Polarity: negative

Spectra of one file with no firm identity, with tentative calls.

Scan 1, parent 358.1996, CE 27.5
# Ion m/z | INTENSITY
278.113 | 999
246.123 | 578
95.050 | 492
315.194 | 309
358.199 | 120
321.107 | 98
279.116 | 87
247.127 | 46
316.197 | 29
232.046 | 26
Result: Mass differences fit HNCO to 315.194. By mass alone: 95.050 C6H7O-.

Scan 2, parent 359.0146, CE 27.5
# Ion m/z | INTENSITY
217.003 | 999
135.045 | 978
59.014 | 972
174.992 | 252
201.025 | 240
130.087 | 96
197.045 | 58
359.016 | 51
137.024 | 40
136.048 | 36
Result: By mass alone: 130.087 C6H12NO2-, 59.014 C2H3O2-.

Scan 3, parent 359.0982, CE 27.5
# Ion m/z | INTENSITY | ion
59.014 | 999 | C2H3O2-
359.098 | 984 | C15H19O10- (precursor)
197.045 | 516 | C9H9O5-
71.014 | 375 | C3H3O2-
239.056 | 309 | C11H11O6-
89.024 | 306 | C3H5O3-
101.024 | 196 | C4H5O3-
113.024 | 120 | C5H5O3-
153.056 | 106 | C8H9O3-
85.030 | 99 | C4H5O2-
Result: Tentatively COc1cc(C(=O)OCC2OC(O)C(O)C(O)C2O)cc(OC)c1O or a related isomer (C15H20O10, [M-H]-). Confidence 0.64.
Candidates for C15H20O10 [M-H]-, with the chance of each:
- COc1cc(C(=O)OCC2OC(O)C(O)C(O)C2O)cc(OC)c1O: 64%
- something else: 36%

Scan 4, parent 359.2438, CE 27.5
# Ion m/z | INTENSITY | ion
241.144 | 999 | C13H21O4-
209.118 | 896 | 
83.014 | 507 | C4H3O2-
125.097 | 445 | C8H13O-
226.121 | 445 | C12H18O4-•
191.108 | 387 | C12H15O2-
171.103 | 313 | C9H15O3-
163.113 | 260 | C11H15O-
81.035 | 212 | C5H5O-
154.100 | 204 | 
Result: Tentatively the lipid FA 18:1;O4 methyl ester (C19H36O6, [M-H]-). Confidence 0.77.

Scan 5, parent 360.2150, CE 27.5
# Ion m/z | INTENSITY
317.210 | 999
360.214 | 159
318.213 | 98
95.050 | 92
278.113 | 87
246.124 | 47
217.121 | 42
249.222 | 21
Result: Mass differences fit HNCO to 317.210. By mass alone: 95.050 C6H7O-.

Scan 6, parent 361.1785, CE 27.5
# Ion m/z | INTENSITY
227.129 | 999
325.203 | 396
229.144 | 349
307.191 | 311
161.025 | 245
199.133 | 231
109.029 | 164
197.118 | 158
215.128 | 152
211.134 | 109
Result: Mass differences fit HCl to 325.203. By mass alone: 109.029 C6H5O2-.

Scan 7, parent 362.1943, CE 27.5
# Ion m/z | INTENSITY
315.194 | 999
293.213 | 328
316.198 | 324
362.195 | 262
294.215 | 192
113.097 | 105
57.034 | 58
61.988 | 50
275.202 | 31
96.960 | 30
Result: By mass alone: 113.097 C7H13O-, 57.034 C3H5O-.

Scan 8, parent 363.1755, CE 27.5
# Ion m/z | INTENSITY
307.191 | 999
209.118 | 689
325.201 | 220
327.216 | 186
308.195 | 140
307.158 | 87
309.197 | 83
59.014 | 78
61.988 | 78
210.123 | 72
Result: By mass alone: 59.014 C2H3O2-.

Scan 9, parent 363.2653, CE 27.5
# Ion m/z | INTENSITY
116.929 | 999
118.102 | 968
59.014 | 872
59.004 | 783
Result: Ion formula probably C21H35N2O3-. Much of the strong signal is not assigned to this ion.

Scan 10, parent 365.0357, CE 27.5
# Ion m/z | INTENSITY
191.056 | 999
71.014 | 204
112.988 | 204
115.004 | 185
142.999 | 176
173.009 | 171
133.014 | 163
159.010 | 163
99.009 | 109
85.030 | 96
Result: By mass alone: 142.999 C5H3O5-, 115.004 C4H3O4-, 99.009 C4H3O3-, 85.030 C4H5O2-, 71.014 C3H3O2-.

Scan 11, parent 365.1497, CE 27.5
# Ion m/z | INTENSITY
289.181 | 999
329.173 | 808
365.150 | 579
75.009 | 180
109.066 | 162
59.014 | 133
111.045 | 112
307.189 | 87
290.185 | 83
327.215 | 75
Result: Mass differences fit HCl to 329.173. By mass alone: 111.045 C6H7O2-, 109.066 C7H9O-, 75.009 C2H3O3-, 59.014 C2H3O2-.

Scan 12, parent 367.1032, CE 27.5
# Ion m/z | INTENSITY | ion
93.035 | 999 | C6H5O-
173.046 | 629 | C7H9O5-
367.103 | 491 | C17H19O9- (precursor)
134.037 | 283 | C8H6O2-•
87.009 | 224 | C3H3O3-
111.009 | 198 | C5H3O3-
67.019 | 160 | C4H3O-
111.045 | 148 | C6H7O2-
59.014 | 104 | C2H3O2-
193.050 | 100 | C10H9O4-
Result: [M-H]- of C17H20O9; probably 3-O-Feruloylquinic acid, COc1cc(C=CC(=O)OC2CC(O)(C(=O)O)CC(O)C2O)ccc1O or a near isomer. Class: Organooxygen compounds. Confidence 0.90.
Candidates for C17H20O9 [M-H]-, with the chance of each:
- 4-Feruloylquinic acid, COc1cc(C=CC(=O)OC2C(O)CC(O)(C(=O)O)CC2O)ccc1O: 20%
- 3-O-Feruloylquinic acid, COc1cc(C=CC(=O)OC2CC(O)(C(=O)O)CC(O)C2O)ccc1O: 10%
- COc1ccc(C=CC(=O)OC2C(O)CC(O)(C(=O)O)CC2O)cc1O: 10%
- something else: 60%

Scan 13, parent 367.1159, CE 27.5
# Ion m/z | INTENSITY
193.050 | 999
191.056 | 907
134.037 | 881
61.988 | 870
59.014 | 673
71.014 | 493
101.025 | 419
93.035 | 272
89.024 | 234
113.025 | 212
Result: Candidate ion formulas, none certain: C16H19N2O8-, score 0.14. By mass alone: 113.025 C5H5O3-, 101.025 C4H5O3-, 93.035 C6H5O-, 89.024 C3H5O3-, 71.014 C3H3O2-, 59.014 C2H3O2-.

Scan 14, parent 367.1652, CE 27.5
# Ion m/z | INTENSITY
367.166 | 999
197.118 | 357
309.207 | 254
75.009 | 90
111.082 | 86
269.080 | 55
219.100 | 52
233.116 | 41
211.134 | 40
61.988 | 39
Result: By mass alone: 111.082 C7H11O-, 75.009 C2H3O3-.

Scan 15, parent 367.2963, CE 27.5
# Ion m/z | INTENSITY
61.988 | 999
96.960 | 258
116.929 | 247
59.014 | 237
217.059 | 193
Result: Candidate ion formulas, none certain: C21H39N2O3-, score 0.29. By mass alone: 59.014 C2H3O2-.

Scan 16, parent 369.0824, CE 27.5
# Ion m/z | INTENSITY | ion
191.056 | 999 | C7H11O6-
93.035 | 698 | C6H5O-
133.030 | 676 | C8H5O2-
173.045 | 583 | C7H9O5-
351.072 | 175 | 
87.009 | 157 | C3H3O3-
195.030 | 141 | C9H7O5-
177.019 | 136 | C9H5O4-
369.083 | 130 | C16H17O10- (precursor)
215.056 | 117 | C9H11O6-
Result: Tentatively O=C(C=Cc1ccc(O)c(O)c1O)OC1CC(O)(C(=O)O)CC(O)C1O or a related isomer (C16H18O10, [M-H]-). Confidence 0.51.

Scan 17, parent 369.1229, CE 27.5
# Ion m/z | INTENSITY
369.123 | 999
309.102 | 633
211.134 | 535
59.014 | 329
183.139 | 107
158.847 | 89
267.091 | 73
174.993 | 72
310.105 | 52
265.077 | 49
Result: Candidate ion formulas, none certain: C14H25O9S-, score 0.34. Mass differences fit C2H4O2 to 309.102. By mass alone: 59.014 C2H3O2-.

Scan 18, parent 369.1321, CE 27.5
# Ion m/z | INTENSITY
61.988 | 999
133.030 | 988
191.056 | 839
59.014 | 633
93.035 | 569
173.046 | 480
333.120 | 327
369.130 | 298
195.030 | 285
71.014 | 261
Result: By mass alone: 173.046 C7H9O5-, 93.035 C6H5O-, 71.014 C3H3O2-, 59.014 C2H3O2-.

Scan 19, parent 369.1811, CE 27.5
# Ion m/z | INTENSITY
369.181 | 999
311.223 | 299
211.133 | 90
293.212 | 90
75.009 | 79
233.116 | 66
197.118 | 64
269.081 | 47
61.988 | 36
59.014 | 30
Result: By mass alone: 75.009 C2H3O3-, 59.014 C2H3O2-.

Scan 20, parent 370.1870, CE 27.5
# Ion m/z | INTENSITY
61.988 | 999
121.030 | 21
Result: Ion formula probably C18H28NO7-. Confidence 0.54.

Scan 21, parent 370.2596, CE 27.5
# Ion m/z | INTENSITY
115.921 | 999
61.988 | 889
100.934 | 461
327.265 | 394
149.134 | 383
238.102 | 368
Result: Ion formula probably C20H36NO5-. Much of the strong signal is not assigned to this ion.

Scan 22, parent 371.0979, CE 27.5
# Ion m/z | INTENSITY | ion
121.030 | 999 | C7H5O2-
165.056 | 352 | C9H9O3-
371.098 | 290 | C16H19O10- (precursor)
123.045 | 275 | C7H7O2-
95.050 | 268 | C6H7O-
111.009 | 197 | C5H3O3-
139.004 | 167 | 
59.014 | 152 | C2H3O2-
89.024 | 78 | C3H5O3-
71.014 | 75 | C3H3O2-
Result: Tentatively C=CC1C(OC2OC(CO)C(O)C(O)C2O)OC=C2C(=O)OC(=O)CC21 or a related isomer (C16H20O10, [M-H]-). Confidence 0.51.
Candidates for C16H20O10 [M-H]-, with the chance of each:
- C=CC1C(OC2OC(CO)C(O)C(O)C2O)OC=C2C(=O)OC(=O)CC21: 35%
- something else: 65%

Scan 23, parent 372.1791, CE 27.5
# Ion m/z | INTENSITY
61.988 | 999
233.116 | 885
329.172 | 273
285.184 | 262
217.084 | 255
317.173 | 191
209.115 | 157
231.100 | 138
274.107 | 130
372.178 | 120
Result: No confident match or formula.

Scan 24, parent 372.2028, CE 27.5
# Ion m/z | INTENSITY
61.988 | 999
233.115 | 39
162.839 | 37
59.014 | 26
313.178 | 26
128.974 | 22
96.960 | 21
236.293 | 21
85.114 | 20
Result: Ion formula probably C18H30NO7-. Confidence 0.78.

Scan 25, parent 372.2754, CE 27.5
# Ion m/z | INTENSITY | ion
59.014 | 999 | C2H3O2-
312.300 | 125 | 
60.017 | 98 | 
354.309 | 36 | 
51.012 | 28 | 
333.318 | 23 | 
Result: Ion formula probably C20H38NO5-. Confidence 0.90.

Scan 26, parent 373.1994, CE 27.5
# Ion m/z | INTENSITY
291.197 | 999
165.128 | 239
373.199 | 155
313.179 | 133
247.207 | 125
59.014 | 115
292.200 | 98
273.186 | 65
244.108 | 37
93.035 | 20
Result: Mass differences fit C2H4O2 to 313.179. By mass alone: 165.128 C11H17O-, 59.014 C2H3O2-.

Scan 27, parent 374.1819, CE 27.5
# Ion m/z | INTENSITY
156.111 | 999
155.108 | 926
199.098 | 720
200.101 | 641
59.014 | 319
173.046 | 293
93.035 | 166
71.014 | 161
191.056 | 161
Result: By mass alone: 173.046 C7H9O5-, 155.108 C9H15O2-, 93.035 C6H5O-, 71.014 C3H3O2-, 59.014 C2H3O2-.

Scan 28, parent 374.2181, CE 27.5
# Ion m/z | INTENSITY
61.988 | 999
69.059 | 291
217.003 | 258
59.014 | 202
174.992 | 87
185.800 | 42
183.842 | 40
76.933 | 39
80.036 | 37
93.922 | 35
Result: Candidate ion formulas, none certain: C18H32NO7-, score 0.68. By mass alone: 59.014 C2H3O2-.

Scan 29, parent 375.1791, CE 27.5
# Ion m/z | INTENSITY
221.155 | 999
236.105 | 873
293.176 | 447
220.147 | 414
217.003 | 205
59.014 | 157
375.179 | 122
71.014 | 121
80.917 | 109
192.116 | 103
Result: By mass alone: 71.014 C3H3O2-, 59.014 C2H3O2-.

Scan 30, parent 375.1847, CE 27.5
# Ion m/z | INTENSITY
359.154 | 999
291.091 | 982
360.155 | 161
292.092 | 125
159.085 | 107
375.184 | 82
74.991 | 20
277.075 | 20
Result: Candidate ion formulas, none certain: C21H28ClN2O2-, score 0.41; C18H31O6S-, score 0.36.
